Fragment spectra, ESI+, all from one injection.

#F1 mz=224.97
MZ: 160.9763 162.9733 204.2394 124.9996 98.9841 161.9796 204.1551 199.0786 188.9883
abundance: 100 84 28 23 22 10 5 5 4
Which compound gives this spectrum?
Likely inorganic or metal-containing ion. Observed at 20.3 min.

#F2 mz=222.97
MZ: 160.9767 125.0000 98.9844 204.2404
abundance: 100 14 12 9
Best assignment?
Probably not a sample metabolite as such: calcium adduct ion, CaC8H6NO2Cl+. Observed at 20.3 min.

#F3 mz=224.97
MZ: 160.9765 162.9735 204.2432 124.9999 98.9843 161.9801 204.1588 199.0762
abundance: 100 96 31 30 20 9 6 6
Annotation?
Likely inorganic or metal-containing ion. Observed at 20.4 min.

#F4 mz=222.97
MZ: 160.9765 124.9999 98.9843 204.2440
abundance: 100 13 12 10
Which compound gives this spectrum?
Probably not a sample metabolite as such: calcium adduct ion, CaC8H6NO2Cl+. Observed at 20.4 min.

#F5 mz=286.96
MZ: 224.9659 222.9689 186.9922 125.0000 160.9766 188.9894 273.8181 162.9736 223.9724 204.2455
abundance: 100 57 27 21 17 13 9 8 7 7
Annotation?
Likely inorganic or metal-containing ion. Observed at 20.4 min.

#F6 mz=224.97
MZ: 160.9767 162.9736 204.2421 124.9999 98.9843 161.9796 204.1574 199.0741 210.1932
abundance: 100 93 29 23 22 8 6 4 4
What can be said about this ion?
Likely inorganic or metal-containing ion. Observed at 20.4 min.

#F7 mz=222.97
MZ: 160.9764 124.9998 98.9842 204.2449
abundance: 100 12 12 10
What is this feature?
Probably not a sample metabolite as such: calcium adduct ion, CaC8H6NO2Cl+. Observed at 20.5 min.

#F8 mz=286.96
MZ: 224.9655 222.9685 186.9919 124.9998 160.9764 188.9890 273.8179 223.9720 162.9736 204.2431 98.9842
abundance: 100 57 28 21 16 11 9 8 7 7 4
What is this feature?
Likely inorganic or metal-containing ion. Observed at 20.5 min.

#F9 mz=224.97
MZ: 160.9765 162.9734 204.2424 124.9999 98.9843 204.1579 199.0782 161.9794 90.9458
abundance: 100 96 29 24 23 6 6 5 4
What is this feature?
Likely inorganic or metal-containing ion. Observed at 20.5 min.

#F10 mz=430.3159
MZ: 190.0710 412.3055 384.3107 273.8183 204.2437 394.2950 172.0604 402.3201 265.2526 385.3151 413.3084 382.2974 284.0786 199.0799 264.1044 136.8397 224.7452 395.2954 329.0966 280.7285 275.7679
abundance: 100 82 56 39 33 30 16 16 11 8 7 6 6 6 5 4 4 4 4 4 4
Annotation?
By mass alone: 172.0604 C7H10NO4+. Observed at 20.6 min.

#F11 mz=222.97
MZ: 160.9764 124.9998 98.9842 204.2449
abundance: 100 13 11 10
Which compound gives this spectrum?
Probably not a sample metabolite as such: calcium adduct ion, CaC8H6NO2Cl+. Observed at 20.6 min.

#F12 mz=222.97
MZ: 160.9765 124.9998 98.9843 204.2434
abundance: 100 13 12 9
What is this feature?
Probably not a sample metabolite as such: calcium adduct ion, CaC8H6NO2Cl+. Observed at 20.7 min.

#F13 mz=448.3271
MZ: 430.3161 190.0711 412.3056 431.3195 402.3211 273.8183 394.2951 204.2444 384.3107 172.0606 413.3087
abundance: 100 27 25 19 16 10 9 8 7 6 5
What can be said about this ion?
By mass alone: 172.0606 C7H10NO4+. Observed at 20.7 min.

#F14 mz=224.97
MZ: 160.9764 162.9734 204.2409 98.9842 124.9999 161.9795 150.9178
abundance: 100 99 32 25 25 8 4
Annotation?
Likely inorganic or metal-containing ion. Observed at 20.9 min.

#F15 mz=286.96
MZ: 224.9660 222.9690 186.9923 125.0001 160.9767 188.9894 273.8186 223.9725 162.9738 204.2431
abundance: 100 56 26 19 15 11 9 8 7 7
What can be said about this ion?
Likely inorganic or metal-containing ion. Observed at 21.0 min.

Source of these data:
MS platform: LTQ Orbitrap
Study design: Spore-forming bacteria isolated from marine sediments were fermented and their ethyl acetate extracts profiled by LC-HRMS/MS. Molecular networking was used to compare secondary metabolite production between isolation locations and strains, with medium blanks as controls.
Sample metadata: run type: medium control; medium: ISP-2 broth with sea salt; method: LTQ Orbitrap positive mode
Study: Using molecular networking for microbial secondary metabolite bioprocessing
